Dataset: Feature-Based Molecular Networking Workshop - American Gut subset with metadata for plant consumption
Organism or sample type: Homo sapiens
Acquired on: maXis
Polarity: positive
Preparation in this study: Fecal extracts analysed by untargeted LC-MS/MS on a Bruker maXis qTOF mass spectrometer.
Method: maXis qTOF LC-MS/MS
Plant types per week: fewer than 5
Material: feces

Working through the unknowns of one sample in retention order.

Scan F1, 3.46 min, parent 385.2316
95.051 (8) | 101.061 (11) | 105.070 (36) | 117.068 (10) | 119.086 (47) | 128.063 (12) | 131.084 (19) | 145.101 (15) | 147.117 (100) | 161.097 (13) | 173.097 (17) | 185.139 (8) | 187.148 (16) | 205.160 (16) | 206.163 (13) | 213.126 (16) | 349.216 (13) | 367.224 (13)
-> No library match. No confident formula. Fragments with one fitting formula: 147.117 C11H15+, 119.086 C9H11+, 105.070 C8H9+, 101.061 C5H9O2+.

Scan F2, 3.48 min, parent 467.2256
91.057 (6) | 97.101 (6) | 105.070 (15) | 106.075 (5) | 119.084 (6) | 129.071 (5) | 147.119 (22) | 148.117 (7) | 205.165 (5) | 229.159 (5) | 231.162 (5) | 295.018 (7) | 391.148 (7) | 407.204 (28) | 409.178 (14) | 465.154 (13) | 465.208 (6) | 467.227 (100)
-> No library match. No confident formula. Mass differences fit C2H4O2 to 407.204. Fragments with one fitting formula: 129.071 C10H9+, 105.070 C8H9+, 97.101 C7H13+.

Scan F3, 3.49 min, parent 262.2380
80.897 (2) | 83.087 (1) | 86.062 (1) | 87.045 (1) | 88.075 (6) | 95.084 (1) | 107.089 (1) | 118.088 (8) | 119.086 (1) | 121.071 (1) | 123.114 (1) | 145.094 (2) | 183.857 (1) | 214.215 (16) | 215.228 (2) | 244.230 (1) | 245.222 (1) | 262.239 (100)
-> The ion is C14H32NO3+. A better scan would help confirm this.

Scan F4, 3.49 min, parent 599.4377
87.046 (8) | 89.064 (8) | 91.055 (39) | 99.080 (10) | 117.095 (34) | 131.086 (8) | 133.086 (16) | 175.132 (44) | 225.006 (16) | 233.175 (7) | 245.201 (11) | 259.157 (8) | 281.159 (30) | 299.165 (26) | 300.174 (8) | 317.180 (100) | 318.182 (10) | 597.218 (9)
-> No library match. No confident formula. Fragments with one fitting formula: 131.086 C10H11+, 91.055 C7H7+.

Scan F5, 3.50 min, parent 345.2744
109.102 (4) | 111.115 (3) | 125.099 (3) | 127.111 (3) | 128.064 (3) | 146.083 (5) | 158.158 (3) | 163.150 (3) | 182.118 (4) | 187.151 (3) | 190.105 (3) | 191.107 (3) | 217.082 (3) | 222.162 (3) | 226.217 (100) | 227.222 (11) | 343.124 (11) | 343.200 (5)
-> Likely formula C18H36N2O4 ([M+H]+, ion C18H37N2O4+). A better scan would help confirm this.
Peaks: 226.217 C14H28NO+ (C4H9NO3 lost); 109.102 C8H13+
Candidates for C18H36N2O4 [M+H]+, with the chance of each: CCCCCCCCCCCC(=O)NCCN(CCO)CC(=O)O: 36%; something else: 64%

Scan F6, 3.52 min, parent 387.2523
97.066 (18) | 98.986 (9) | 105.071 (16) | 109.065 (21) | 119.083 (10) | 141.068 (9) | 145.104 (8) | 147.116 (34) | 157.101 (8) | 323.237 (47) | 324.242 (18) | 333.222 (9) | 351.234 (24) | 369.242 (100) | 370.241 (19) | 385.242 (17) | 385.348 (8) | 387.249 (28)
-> Likely formula C24H34O4 ([M+H]+, ion C24H35O4+). A better scan would help confirm this.
Peaks: 369.242 C24H33O3+ (H2O lost); 351.234 C24H31O2+ (2 H2O lost); 333.222 C24H29O+ (3 H2O lost); 323.237 C23H31O+ (CH2O2 + H2O lost); 157.101 C12H13+; 147.116 C11H15+; 109.065 C7H9O+; 105.071 C8H9+; 97.066 C6H9O+

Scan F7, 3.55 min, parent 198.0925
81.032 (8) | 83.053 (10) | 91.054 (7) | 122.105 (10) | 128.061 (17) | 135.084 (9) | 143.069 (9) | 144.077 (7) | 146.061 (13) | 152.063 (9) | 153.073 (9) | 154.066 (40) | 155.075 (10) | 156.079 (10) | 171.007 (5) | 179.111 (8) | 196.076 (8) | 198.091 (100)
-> Tentative composition C13H12NO+.

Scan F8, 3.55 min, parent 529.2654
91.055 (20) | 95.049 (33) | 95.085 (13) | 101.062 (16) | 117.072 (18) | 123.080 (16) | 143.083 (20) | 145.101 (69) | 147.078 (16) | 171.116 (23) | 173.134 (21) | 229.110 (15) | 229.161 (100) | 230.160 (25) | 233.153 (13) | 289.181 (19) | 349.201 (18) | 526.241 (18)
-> Tentative composition C26H41O11+.
Peaks: 349.201 C20H29O5+ (C6H12O6 lost); 289.181 C18H25O3+; 233.153 C15H21O2+; 229.161 C16H21O+; 173.134 C13H17+; 171.116 C13H15+; 145.101 C11H13+; 123.080 C8H11O+; 95.085 C7H11+; 95.049 C6H7O+; 91.055 C7H7+
